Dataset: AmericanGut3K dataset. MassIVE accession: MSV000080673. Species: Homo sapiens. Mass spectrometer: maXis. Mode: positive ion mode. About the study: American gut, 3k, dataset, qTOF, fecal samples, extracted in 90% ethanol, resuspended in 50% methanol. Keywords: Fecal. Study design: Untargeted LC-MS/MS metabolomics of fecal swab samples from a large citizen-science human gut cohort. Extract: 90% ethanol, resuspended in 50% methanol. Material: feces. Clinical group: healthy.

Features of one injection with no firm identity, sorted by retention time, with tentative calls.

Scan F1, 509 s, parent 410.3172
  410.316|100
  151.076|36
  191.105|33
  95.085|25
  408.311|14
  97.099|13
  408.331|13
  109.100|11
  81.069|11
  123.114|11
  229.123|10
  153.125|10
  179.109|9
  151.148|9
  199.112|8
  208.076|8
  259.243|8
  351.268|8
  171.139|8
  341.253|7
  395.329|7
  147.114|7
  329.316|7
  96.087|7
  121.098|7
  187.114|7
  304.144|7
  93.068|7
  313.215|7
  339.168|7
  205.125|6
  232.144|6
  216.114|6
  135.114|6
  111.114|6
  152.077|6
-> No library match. No formula scored well. Low-mass fragments fit 151.148 C11H19+, 95.085 C7H11+, 81.069 C6H9+.

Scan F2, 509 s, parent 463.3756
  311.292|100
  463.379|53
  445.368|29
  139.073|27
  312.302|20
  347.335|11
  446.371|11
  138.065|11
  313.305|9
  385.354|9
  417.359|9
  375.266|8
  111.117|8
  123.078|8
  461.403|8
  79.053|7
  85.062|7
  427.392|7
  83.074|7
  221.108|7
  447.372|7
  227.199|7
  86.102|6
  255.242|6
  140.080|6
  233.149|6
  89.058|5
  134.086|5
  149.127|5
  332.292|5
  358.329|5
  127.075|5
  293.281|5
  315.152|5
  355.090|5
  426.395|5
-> Ion formula probably C29H51O4+. This scan alone may not settle the call.

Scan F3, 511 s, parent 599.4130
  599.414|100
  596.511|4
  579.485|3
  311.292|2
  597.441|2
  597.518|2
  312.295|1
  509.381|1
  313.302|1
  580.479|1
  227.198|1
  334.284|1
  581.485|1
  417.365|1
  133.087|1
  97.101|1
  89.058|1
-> Ion formula probably C33H59O9+. This scan alone may not settle the call.

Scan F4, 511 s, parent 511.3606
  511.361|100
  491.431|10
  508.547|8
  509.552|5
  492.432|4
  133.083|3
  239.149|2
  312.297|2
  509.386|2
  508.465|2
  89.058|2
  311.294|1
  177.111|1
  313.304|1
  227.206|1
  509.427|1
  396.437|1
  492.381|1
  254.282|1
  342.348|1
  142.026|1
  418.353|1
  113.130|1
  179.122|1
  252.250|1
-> Ion formula probably C27H52NaO7+. Another ion of the same compound would help confirm this.

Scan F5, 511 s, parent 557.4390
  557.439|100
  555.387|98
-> Ion formula probably C30H62NaO7+. Another ion of the same compound would help confirm this.

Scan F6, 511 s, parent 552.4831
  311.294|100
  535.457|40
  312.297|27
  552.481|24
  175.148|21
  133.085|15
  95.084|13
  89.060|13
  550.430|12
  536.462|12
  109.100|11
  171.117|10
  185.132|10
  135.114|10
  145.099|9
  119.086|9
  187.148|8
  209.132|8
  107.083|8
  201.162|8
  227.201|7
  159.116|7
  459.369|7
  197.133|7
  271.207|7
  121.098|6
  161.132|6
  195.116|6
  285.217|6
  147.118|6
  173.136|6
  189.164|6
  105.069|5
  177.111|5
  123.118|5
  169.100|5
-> Ion formula probably C30H66NO7+. This scan alone may not settle the call.

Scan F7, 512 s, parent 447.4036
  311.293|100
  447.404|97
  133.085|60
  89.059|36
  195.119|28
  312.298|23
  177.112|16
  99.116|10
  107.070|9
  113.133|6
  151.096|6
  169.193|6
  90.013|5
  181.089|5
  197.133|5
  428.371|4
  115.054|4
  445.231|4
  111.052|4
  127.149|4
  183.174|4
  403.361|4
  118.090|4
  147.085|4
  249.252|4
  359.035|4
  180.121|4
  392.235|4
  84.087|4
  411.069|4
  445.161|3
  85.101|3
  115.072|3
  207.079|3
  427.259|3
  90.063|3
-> Ion formula probably C26H55O5+. This scan alone may not settle the call.

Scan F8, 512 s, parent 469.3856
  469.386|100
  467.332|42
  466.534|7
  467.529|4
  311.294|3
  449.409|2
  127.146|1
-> Ion formula probably C26H54NaO5+. Another ion of the same compound would help confirm this.

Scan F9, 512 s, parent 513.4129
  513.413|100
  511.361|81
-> Ion formula probably C28H58NaO6+. Another ion of the same compound would help confirm this.

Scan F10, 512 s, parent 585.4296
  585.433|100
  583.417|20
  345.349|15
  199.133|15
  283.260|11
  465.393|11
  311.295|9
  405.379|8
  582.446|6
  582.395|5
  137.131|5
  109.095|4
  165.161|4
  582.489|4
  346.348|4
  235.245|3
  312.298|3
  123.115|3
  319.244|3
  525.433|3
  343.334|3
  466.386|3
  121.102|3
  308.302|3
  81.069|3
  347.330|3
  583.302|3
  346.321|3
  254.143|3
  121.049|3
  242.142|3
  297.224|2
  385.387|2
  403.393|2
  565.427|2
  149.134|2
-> Ion formula probably C40H57O3+. This scan alone may not settle the call.

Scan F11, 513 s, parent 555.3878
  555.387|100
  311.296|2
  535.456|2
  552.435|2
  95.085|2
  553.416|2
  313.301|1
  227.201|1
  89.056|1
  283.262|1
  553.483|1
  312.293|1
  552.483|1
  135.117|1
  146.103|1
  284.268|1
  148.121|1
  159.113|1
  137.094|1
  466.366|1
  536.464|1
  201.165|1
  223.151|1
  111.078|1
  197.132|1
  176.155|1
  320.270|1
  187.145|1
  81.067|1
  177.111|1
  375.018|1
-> Ion formula probably C29H56NaO8+. Another ion of the same compound would help confirm this.

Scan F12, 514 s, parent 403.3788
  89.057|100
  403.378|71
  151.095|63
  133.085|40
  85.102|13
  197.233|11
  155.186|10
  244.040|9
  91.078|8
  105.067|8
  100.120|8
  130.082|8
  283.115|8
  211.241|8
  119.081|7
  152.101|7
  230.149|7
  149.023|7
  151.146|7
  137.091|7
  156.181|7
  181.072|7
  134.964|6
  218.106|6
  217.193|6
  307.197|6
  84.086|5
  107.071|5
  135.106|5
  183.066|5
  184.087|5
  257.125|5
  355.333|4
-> Likely formula C24H50O4 ([M+H]+, ion C24H51O4+). Some main peaks are unassigned, so the spectrum may be mixed.

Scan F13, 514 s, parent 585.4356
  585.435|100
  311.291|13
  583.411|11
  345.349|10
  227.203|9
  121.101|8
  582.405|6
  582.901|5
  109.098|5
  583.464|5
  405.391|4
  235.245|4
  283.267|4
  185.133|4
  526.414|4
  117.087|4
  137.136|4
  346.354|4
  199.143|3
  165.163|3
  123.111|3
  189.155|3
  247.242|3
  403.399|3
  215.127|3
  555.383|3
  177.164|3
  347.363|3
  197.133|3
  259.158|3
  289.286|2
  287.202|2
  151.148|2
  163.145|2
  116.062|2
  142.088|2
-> Ion formula probably C33H61O8+. This scan alone may not settle the call.

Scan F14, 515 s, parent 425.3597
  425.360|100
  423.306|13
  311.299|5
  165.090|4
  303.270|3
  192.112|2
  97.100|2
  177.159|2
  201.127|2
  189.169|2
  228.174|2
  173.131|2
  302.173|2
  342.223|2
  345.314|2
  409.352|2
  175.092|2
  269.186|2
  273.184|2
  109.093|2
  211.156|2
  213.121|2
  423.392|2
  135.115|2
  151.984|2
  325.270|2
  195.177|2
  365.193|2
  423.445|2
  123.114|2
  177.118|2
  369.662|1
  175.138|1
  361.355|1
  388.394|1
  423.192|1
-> Ion formula probably C26H49O4+. This scan alone may not settle the call.

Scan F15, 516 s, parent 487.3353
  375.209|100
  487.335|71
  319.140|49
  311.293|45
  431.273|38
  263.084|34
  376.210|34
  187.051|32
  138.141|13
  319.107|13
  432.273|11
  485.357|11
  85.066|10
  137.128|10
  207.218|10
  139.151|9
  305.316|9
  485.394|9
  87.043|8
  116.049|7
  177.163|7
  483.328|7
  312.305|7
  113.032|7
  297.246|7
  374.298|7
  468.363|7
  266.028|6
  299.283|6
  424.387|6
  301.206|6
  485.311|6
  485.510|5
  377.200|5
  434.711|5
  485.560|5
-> Ion formula C30H48O3P+; adduct and structure open. This scan alone may not settle the call.

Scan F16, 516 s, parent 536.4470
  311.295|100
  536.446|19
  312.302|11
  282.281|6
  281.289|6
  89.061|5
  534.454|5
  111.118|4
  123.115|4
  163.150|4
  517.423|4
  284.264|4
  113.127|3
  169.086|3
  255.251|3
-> Ion formula probably C36H58NO2+.
